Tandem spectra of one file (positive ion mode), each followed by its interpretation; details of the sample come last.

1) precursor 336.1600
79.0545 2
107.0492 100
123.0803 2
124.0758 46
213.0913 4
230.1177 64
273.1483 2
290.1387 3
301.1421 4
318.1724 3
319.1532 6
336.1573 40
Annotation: Tentatively 2-[[bis[(2-hydroxyphenyl)methyl]amino]methyl]phenol, Oc1ccccc1CN(Cc1ccccc1O)Cc1ccccc1O or a related isomer (C21H21NO3, [M+H]+). tR 383 s.
Possible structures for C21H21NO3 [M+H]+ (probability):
- 2-[[bis[(2-hydroxyphenyl)methyl]amino]methyl]phenol, Oc1ccccc1CN(Cc1ccccc1O)Cc1ccccc1O (0.29)
- none of these (0.71)
Fragment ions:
- 336.1573 precursor
- 230.1177 C14H16NO2+
- 124.0758 C7H10NO+
- 107.0492 C7H7O+

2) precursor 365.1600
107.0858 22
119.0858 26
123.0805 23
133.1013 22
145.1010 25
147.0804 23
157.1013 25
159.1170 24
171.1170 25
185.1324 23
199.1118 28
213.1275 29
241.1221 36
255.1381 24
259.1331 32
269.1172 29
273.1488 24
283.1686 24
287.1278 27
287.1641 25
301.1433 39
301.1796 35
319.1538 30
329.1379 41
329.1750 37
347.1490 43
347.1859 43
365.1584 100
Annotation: C19H25O7+; most likely C19H24O7 as [M+H]+. No structure assigned. tR 383 s.
Fragment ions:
- 365.1584 precursor
- 347.1490 C19H23O6+ (loss of H2O)
- 329.1379 C19H21O5+ (loss of 2 H2O)
- 319.1538 C18H23O5+ (loss of CH2O2)
- 301.1433 C18H21O4+ (loss of CH2O2 + H2O)
- 287.1641 C18H23O3+ (loss of CH2O4)
- 287.1278 C17H19O4+ (loss of C2H6O3)
- 273.1488 C17H21O3+ (loss of C2H4O4)
- 269.1172 C17H17O3+ (loss of C2H8O4)
- 259.1331 C16H19O3+
- 255.1381 C17H19O2+
- 241.1221 C16H17O2+
- 213.1275 C15H17O+
- 199.1118 C14H15O+
- 185.1324 C14H17+
- 171.1170 C13H15+
- 159.1170 C12H15+
- 157.1013 C12H13+
- 147.0804 C10H11O+
- 145.1010 C11H13+
- 133.1013 C10H13+
- 123.0805 C8H11O+
- 119.0858 C9H11+
- 107.0858 C8H11+

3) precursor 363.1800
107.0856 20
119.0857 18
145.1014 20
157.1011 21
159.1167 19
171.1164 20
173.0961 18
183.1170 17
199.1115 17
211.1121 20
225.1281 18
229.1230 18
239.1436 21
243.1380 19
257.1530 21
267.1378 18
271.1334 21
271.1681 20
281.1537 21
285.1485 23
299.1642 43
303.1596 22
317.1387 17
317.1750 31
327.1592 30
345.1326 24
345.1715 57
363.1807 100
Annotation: C20H27O6+; most likely C20H26O6 as [M+H]+. No structure assigned. tR 384 s.
Fragment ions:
- 363.1807 precursor
- 327.1592 C20H23O4+ (loss of 2 H2O)
- 317.1750 C19H25O4+ (loss of CH2O2)
- 317.1387 C18H21O5+ (loss of C2H6O)
- 303.1596 C18H23O4+ (loss of C2H4O2)
- 299.1642 C19H23O3+ (loss of CH2O2 + H2O)
- 285.1485 C18H21O3+ (loss of C2H6O3)
- 281.1537 C19H21O2+ (loss of CH6O4)
- 271.1334 C17H19O3+ (loss of C3H8O3)
- 267.1378 C18H19O2+ (loss of C2H8O4)
- 257.1530 C17H21O2+
- 243.1380 C16H19O2+
- 239.1436 C17H19O+
- 229.1230 C15H17O2+
- 225.1281 C16H17O+
- 211.1121 C15H15O+
- 199.1115 C14H15O+
- 183.1170 C14H15+
- 173.0961 C12H13O+
- 171.1164 C13H15+
- 159.1167 C12H15+
- 157.1011 C12H13+
- 145.1014 C11H13+
- 119.0857 C9H11+
- 107.0856 C8H11+

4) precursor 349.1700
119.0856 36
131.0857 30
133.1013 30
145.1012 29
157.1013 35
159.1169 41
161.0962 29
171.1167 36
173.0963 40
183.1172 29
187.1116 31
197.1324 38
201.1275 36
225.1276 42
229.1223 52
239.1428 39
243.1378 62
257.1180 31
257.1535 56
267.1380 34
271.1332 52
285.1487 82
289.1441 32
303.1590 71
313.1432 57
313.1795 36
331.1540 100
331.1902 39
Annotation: Reads as calcium adduct ion (CaC15H32NO3Cl+). tR 384 s.

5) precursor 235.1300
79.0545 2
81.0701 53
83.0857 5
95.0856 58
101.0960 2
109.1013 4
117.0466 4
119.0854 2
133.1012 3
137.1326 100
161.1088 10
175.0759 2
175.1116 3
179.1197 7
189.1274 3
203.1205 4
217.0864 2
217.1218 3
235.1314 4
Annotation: Ion formula probably C12H20NaO3+. The call may need more than this one scan. tR 386 s.
Fragment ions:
- 235.1314 precursor
- 137.1326 C10H17+ (loss of C2H3NaO3)
- 95.0856 C7H11+
- 83.0857 C6H11+
- 81.0701 C6H9+

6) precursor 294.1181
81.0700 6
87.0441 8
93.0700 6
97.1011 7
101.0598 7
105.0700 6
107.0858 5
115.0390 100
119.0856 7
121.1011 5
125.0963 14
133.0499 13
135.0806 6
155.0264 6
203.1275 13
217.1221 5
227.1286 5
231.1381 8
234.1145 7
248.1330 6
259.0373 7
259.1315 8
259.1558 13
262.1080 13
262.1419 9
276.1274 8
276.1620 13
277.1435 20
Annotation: Ion formula probably C11H20NO8+. The call may need more than this one scan. tR 388 s.
Fragment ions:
- 203.1275 C10H19O4+ (loss of CHNO4)
- 135.0806 C9H11O+
- 133.0499 C5H9O4+
- 125.0963 C8H13O+
- 121.1011 C9H13+
- 119.0856 C9H11+
- 115.0390 C5H7O3+
- 107.0858 C8H11+
- 105.0700 C8H9+
- 101.0598 C5H9O2+
- 97.1011 C7H13+
- 93.0700 C7H9+
- 87.0441 C4H7O2+
- 81.0700 C6H9+

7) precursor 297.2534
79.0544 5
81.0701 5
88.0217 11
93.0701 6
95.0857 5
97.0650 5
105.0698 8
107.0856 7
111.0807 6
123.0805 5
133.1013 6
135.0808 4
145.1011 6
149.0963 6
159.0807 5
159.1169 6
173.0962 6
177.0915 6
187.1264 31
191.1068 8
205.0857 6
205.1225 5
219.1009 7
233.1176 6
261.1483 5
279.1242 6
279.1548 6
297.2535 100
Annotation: By mass alone: 133.1013 C10H13+, 123.0805 C8H11O+, 111.0807 C7H11O+, 107.0856 C8H11+, 105.0698 C8H9+, 97.0650 C6H9O+, 95.0857 C7H11+, 93.0701 C7H9+, 81.0701 C6H9+, 79.0544 C6H7+. tR 389 s.

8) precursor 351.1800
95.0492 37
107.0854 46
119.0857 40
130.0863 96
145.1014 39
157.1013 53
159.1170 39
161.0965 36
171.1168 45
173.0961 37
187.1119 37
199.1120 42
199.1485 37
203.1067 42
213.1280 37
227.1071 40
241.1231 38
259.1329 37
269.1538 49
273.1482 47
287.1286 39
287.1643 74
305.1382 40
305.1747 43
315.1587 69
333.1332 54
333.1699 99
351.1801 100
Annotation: Ion formula probably C19H27O6+. tR 392 s.
Fragment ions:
- 351.1801 precursor
- 333.1699 C19H25O5+ (loss of H2O)
- 315.1587 C19H23O4+ (loss of 2 H2O)
- 305.1747 C18H25O4+ (loss of CH2O2)
- 305.1382 C17H21O5+ (loss of C2H6O)
- 287.1643 C18H23O3+ (loss of CH2O2 + H2O)
- 287.1286 C17H19O4+ (loss of C2H8O2)
- 273.1482 C17H21O3+ (loss of C2H6O3)
- 269.1538 C18H21O2+ (loss of CH6O4)
- 259.1329 C16H19O3+ (loss of C3H8O3)
- 241.1231 C16H17O2+
- 213.1280 C15H17O+
- 203.1067 C13H15O2+
- 199.1485 C15H19+
- 199.1120 C14H15O+
- 187.1119 C13H15O+
- 173.0961 C12H13O+
- 171.1168 C13H15+
- 161.0965 C11H13O+
- 159.1170 C12H15+
- 157.1013 C12H13+
- 145.1014 C11H13+
- 119.0857 C9H11+
- 107.0854 C8H11+
- 95.0492 C6H7O+

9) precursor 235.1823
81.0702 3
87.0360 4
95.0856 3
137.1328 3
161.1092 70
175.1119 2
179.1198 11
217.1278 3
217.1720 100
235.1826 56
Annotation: C12H28O2P+; most likely C12H27O2P as [M+H]+. No structure assigned. tR 393 s.
Fragment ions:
- 235.1826 precursor
- 179.1198 C8H20O2P+ (loss of C4H8)

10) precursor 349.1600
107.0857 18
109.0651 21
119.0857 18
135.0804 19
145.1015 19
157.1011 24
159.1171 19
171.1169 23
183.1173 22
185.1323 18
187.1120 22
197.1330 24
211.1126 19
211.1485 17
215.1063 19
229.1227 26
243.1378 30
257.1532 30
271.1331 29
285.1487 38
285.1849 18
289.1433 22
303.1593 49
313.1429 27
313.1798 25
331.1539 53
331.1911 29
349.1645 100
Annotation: Reads as calcium adduct ion (CaC14H31NO4S+). tR 393 s.

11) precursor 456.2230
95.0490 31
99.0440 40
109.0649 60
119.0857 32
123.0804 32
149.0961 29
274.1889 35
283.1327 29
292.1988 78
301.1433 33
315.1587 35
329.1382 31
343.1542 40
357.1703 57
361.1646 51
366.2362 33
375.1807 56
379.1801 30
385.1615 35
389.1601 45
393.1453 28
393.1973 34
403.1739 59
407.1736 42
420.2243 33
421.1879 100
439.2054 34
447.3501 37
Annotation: C22H34NO9+; most likely C22H30O9 as [M+NH4]+. No structure assigned. tR 397 s.
Fragment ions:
- 389.1601 C21H25O7+ (loss of CH9NO2)
- 375.1807 C21H27O6+ (loss of CH7NO3)
- 361.1646 C20H25O6+ (loss of C2H9NO3)
- 357.1703 C21H25O5+ (loss of CH9NO4)
- 343.1542 C20H23O5+
- 329.1382 C19H21O5+
- 315.1587 C19H23O4+
- 149.0961 C10H13O+
- 123.0804 C8H11O+
- 119.0857 C9H11+
- 109.0649 C7H9O+
- 99.0440 C5H7O2+
- 95.0490 C6H7O+

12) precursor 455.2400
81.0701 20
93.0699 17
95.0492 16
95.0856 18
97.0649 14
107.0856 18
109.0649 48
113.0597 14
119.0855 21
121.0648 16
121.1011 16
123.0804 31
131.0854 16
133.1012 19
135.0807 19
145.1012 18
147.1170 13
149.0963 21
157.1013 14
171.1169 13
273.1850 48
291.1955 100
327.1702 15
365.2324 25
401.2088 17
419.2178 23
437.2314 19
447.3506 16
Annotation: Ion formula probably C22H35N2O8+. Another ion of the same compound would help confirm this. tR 398 s.
Fragment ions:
- 419.2178 C22H31N2O6+ (loss of 2 H2O)
- 401.2088 C22H29N2O5+ (loss of 3 H2O)
- 365.2324 C21H33O5+ (loss of CH2N2O3)
- 327.1702 C19H23N2O3+
- 291.1955 C18H27O3+
- 273.1850 C18H25O2+
- 171.1169 C13H15+
- 157.1013 C12H13+
- 149.0963 C10H13O+
- 147.1170 C11H15+
- 145.1012 C11H13+
- 135.0807 C9H11O+
- 133.1012 C10H13+
- 131.0854 C10H11+
- 123.0804 C8H11O+
- 121.1011 C9H13+
- 121.0648 C8H9O+
- 119.0855 C9H11+
- 113.0597 C6H9O2+
- 109.0649 C7H9O+
- 107.0856 C8H11+
- 97.0649 C6H9O+
- 95.0856 C7H11+
- 95.0492 C6H7O+
- 93.0699 C7H9+
- 81.0701 C6H9+

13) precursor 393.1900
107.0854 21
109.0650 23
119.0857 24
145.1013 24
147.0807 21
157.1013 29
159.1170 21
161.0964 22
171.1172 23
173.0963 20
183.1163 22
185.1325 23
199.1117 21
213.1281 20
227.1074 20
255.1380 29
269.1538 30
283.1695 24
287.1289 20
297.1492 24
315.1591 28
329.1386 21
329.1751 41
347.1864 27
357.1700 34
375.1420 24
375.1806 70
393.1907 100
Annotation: C21H29O7+; most likely C21H28O7 as [M+H]+. No structure assigned. tR 399 s.
Fragment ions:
- 393.1907 precursor
- 375.1806 C21H27O6+ (loss of H2O)
- 357.1700 C21H25O5+ (loss of 2 H2O)
- 347.1864 C20H27O5+ (loss of CH2O2)
- 329.1751 C20H25O4+ (loss of CH2O2 + H2O)
- 329.1386 C19H21O5+ (loss of C2H8O2)
- 315.1591 C19H23O4+ (loss of C2H6O3)
- 297.1492 C19H21O3+ (loss of C2H8O4)
- 287.1289 C17H19O4+
- 283.1695 C19H23O2+
- 269.1538 C18H21O2+
- 255.1380 C17H19O2+
- 227.1074 C15H15O2+
- 213.1281 C15H17O+
- 199.1117 C14H15O+
- 185.1325 C14H17+
- 183.1163 C14H15+
- 173.0963 C12H13O+
- 171.1172 C13H15+
- 161.0964 C11H13O+
- 159.1170 C12H15+
- 157.1013 C12H13+
- 147.0807 C10H11O+
- 145.1013 C11H13+
- 119.0857 C9H11+
- 109.0650 C7H9O+
- 107.0854 C8H11+

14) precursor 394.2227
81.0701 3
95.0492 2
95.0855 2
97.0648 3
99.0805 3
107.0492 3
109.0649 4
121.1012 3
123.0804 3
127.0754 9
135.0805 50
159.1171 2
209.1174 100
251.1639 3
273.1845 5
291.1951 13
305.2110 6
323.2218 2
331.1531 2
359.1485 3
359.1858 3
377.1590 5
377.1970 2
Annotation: Likely Bisphenol A bis(2,3-dihydroxypropyl) ether, CC(C)(c1ccc(OCC(O)CO)cc1)c1ccc(OCC(O)CO)cc1 or a close isomer (C21H28O6, [M+NH4]+). tR 399 s.
Possible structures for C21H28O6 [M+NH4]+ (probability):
- Bisphenol A bis(2,3-dihydroxypropyl) ether, CC(C)(c1ccc(OCC(O)CO)cc1)c1ccc(OCC(O)CO)cc1 (0.41)
- none of these (0.59)
Fragment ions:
- 305.2110 C19H29O3+ (loss of C2H3NO3)
- 291.1951 C18H27O3+
- 273.1845 C18H25O2+
- 209.1174 C12H17O3+
- 135.0805 C9H11O+
- 127.0754 C7H11O2+
- 109.0649 C7H9O+

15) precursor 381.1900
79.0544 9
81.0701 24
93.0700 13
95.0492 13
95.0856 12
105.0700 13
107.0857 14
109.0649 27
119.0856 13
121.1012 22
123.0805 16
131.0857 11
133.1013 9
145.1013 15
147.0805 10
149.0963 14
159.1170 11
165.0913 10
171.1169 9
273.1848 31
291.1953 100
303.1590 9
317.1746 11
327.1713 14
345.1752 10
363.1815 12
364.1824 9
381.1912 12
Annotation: C20H29O7+; most likely C20H28O7 as [M+H]+. No structure assigned. tR 400 s.
Fragment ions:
- 381.1912 precursor
- 363.1815 C20H27O6+ (loss of H2O)
- 317.1746 C19H25O4+ (loss of CH2O2 + H2O)
- 303.1590 C18H23O4+ (loss of C2H6O3)
- 291.1953 C18H27O3+ (loss of C2H2O4)
- 273.1848 C18H25O2+
- 171.1169 C13H15+
- 165.0913 C10H13O2+
- 159.1170 C12H15+
- 149.0963 C10H13O+
- 147.0805 C10H11O+
- 145.1013 C11H13+
- 133.1013 C10H13+
- 131.0857 C10H11+
- 123.0805 C8H11O+
- 121.1012 C9H13+
- 119.0856 C9H11+
- 109.0649 C7H9O+
- 107.0857 C8H11+
- 105.0700 C8H9+
- 95.0856 C7H11+
- 95.0492 C6H7O+
- 93.0700 C7H9+
- 81.0701 C6H9+
- 79.0544 C6H7+

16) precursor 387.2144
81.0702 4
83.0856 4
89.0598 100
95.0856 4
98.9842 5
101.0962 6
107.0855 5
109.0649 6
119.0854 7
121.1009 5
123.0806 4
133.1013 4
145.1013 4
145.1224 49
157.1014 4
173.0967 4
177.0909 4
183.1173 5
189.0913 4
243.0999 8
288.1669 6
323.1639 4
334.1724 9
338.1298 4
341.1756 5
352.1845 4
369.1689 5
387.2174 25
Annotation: Ion formula probably C16H36O8P+. The call may need more than this one scan. tR 403 s.
Possible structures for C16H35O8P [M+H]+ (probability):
- CCCCOCCOP(=O)(OCCOCCO)OCCOCCCC (in silico) (0.11)
- none of these (0.89)
Fragment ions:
- 387.2174 precursor
- 243.0999 C8H20O6P+
- 183.1173 C14H15+
- 157.1014 C12H13+
- 145.1224 C8H17O2+
- 145.1013 C11H13+
- 133.1013 C10H13+
- 123.0806 C8H11O+
- 121.1009 C9H13+
- 119.0854 C9H11+
- 109.0649 C7H9O+
- 107.0855 C8H11+
- 101.0962 C6H13O+
- 98.9842 H4O4P+
- 89.0598 C4H9O2+

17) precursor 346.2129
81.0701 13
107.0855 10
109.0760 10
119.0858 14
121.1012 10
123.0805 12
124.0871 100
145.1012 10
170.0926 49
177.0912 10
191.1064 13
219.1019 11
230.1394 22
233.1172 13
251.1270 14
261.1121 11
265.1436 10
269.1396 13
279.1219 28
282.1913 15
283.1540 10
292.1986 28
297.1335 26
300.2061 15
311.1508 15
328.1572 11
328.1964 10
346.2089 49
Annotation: C19H28N3O3+; most likely C19H27N3O3 as [M+H]+. No structure assigned. tR 404 s.
Fragment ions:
- 346.2089 precursor
- 251.1270 C12H17N3O3+•
- 233.1172 C14H17O3+
- 219.1019 C13H15O3+
- 191.1064 C12H15O2+
- 177.0912 C11H13O2+
- 170.0926 C7H12N3O2+
- 145.1012 C11H13+
- 124.0871 C6H10N3+
- 123.0805 C8H11O+
- 121.1012 C9H13+
- 119.0858 C9H11+
- 109.0760 C6H9N2+
- 107.0855 C8H11+
- 81.0701 C6H9+

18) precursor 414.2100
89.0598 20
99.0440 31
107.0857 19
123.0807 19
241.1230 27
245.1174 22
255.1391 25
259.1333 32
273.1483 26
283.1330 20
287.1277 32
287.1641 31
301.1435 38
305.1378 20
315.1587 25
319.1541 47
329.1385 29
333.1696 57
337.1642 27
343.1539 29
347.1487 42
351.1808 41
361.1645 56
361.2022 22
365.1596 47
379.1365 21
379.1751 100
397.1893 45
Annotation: Ion formula probably C18H33NNaO8+. Another ion of the same compound would help confirm this. tR 405 s.

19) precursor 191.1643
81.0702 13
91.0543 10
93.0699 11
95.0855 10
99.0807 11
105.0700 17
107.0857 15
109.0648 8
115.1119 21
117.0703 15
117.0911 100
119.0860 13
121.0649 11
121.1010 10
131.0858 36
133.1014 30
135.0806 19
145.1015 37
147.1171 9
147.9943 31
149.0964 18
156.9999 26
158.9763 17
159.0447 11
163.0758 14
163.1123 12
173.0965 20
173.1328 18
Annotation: By mass alone: 117.0911 C6H13O2+, 115.1119 C7H15O+. tR 405 s.

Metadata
Source given for the study: environmental samples
Acquired on: Q Exactive
Study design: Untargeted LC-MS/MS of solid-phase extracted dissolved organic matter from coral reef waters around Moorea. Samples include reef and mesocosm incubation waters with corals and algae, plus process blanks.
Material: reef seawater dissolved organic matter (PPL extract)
Extract: solid-phase extraction (PPL)
Setting: coral reef, Moorea
Dataset: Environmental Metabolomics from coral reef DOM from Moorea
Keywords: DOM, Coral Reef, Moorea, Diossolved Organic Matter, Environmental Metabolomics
